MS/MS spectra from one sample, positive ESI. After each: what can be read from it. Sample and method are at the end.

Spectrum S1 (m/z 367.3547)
95.0848,"76" C7H11+
97.1006,"73" C7H13+
109.1008,"100" C8H13+
111.1163,"91" C8H15+
121.1007,"37" C9H13+
123.1164,"97" C9H15+
125.1323,"33" C9H17+
135.1165,"30" C10H15+
137.1317,"49" C10H17+
139.1116,"36" C9H15O+
149.1317,"41" C11H17+
163.1481,"27" C12H19+
191.1791,"28" C14H23+
311.1636,"44"
311.3147,"30"
322.3086,"70"
349.2142,"55"
349.3455,"63" C24H45O+ loss of H2O
What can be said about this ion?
Ion formula probably C24H47O2+. This scan alone may not settle the call. Retention 2435 s.

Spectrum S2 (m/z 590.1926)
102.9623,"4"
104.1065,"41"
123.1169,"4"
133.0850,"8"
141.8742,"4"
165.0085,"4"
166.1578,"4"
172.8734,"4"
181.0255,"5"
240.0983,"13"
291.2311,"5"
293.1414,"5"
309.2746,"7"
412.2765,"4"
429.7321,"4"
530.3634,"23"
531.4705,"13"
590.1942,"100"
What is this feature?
By mass alone: 123.1169 C9H15+, 104.1065 C5H14NO+. Retention 2437 s.

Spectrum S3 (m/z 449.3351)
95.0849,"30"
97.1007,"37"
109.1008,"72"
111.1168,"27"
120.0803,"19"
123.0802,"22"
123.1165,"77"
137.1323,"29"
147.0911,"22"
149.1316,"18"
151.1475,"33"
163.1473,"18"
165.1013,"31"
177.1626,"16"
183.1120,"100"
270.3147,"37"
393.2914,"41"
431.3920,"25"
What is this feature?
Ranked ion formulas (unconfirmed): C26H45N2O4+ 0.76. If right, neutral C26H44N2O4, [M+H]+. Assuming C26H45N2O4+: main product ions: 270.3147 C18H40N+, 183.1120 C9H15N2O2+, 177.1626 C13H21+, 165.1013 C9H13N2O+, 163.1473 C12H19+, 151.1475 C11H19+, 149.1316 C11H17+, 147.0911 C9H11N2+, 137.1323 C10H17+, 123.1165 C9H15+, 123.0802 C8H11O+, 120.0803 C8H10N+, 111.1168 C8H15+, 109.1008 C8H13+, 97.1007 C7H13+, 95.0849 C7H11+. Retention 2440 s.

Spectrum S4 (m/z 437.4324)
95.0849,"45" C7H11+
97.1006,"73" C7H13+
109.1007,"100" C8H13+
111.1163,"74" C8H15+
123.1164,"76" C9H15+
125.1320,"29" C9H17+
127.1114,"18" C8H15O+
135.1163,"7" C10H15+
137.1321,"53" C10H17+
139.1478,"8" C10H19+
149.1320,"19" C11H17+
151.1476,"78" C11H19+
165.1633,"23" C12H21+
177.1632,"8" C13H21+
179.1789,"13" C13H23+
191.1789,"25" C14H23+
193.1947,"15" C14H25+
381.2902,"31"
Annotation?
Ion C29H57O2+, likely [M+H]+ of C29H56O2; structure open. Retention 2461 s.

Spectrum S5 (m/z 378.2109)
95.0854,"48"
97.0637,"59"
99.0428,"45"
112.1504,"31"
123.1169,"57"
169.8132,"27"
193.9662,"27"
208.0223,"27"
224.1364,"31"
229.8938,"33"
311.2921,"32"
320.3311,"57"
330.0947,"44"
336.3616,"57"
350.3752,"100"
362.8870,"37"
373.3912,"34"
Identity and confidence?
Ion formula probably C17H32NO8+. This spectrum alone may not be enough to confirm it. Retention 2469 s.

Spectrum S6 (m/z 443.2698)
135.0800,"1"
331.1445,"5" C19H24O3P+
331.2604,"2"
387.2068,"38" C23H32O3P+ loss of C4H8
397.3388,"1"
425.3383,"1"
443.2693,"100" precursor
What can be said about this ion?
Ion formula probably C27H40O3P+. Likely class: Benzene and substituted derivatives. Retention 2470 s.

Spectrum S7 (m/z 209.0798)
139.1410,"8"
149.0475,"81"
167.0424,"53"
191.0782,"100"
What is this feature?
Ion formula probably C11H13O4+. Much of the strong signal is not assigned to this ion. Retention 2488 s.

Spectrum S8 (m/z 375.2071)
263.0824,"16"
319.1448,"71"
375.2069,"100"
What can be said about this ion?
Ranked ion formulas (unconfirmed): C23H32ClO2+ 0.33. Precursor loses C4H8 to 319.1448. Retention 2498 s.

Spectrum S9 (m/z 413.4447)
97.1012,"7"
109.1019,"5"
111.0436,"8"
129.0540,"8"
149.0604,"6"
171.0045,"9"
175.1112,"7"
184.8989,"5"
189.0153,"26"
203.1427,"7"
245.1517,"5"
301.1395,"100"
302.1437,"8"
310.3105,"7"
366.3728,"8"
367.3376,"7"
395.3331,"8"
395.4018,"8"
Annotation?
By mass alone: 129.0540 C6H9O3+, 111.0436 C6H7O2+, 97.1012 C7H13+. Retention 2499 s.

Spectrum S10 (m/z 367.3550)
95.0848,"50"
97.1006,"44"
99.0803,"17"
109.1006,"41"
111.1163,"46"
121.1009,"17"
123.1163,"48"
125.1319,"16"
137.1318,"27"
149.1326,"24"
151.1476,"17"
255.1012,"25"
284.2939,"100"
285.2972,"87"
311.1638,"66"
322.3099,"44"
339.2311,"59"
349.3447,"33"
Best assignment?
Ion C24H47O2+, likely [M+H]+ of C24H46O2; structure open. Retention 2504 s.

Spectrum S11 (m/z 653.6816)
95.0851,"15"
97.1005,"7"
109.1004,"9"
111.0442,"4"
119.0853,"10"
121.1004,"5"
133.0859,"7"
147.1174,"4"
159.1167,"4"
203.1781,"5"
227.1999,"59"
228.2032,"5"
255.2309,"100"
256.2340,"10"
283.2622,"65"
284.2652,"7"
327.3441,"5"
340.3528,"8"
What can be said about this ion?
By mass alone: 133.0859 C6H13O3+, 119.0853 C9H11+, 109.1004 C8H13+, 97.1005 C7H13+, 95.0851 C7H11+. Retention 2516 s.

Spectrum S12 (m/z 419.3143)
97.1004,"7" C7H13+
107.0844,"6" C8H11+
109.1009,"16" C8H13+
111.1166,"8" C8H15+
121.0276,"6" C7H5O2+
121.1006,"8" C9H13+
123.1163,"14" C9H15+
129.1216,"4"
135.0800,"6" C9H11O+
137.1315,"5" C10H17+
149.0230,"53" C8H5O3+
149.0593,"100" C9H9O2+
150.0624,"6"
151.1487,"5"
165.1620,"4"
213.0537,"4"
343.3478,"4"
401.3322,"6"
Identity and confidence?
Ion C26H43O4+, likely [M+H]+ of C26H42O4; structure open. Retention 2517 s.

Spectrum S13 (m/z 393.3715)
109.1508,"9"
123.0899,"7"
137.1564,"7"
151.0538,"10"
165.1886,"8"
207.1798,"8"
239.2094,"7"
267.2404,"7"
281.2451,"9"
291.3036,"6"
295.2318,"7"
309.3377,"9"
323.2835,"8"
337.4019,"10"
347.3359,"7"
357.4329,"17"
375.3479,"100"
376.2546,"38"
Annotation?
Ion formula probably C26H49O2+. This scan alone may not settle the call. Much of the strong signal is not assigned to this ion. Retention 2525 s.

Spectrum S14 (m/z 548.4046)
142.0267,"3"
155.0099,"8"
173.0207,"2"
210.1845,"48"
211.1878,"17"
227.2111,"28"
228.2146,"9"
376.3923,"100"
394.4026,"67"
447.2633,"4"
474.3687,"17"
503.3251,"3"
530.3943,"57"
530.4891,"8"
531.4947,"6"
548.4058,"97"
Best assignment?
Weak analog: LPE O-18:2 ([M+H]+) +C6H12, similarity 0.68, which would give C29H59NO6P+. Ranked ion formulas (unconfirmed): C31H54N3O5+ 0.13; C34H55NNaO3+ 0.11. Precursor loses H2O to 530.3943. Retention 2540 s.

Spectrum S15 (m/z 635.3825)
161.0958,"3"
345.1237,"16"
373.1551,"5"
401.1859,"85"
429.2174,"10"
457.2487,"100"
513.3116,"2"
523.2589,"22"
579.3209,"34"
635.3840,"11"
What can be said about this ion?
Ranked ion formulas (unconfirmed): C39H56O5P+ 0.47. Precursor loses C4H8 to 579.3209. Retention 2544 s.

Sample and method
Organism: Homo sapiens
Mass spectrometer: LTQ Orbitrap Velos
This injection: material: primary human microvascular endothelial cells; time: 24 h; method: lipidomics, positive mode, HSS T3 column, LTQ Orbitrap Velos; treatment: icMERS-CoV infection; extract: MPLEx chloroform phase (lipids)
Study: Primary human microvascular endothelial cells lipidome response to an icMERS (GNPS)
Keywords: omics, lipidomics, MERS-CoV
Accession: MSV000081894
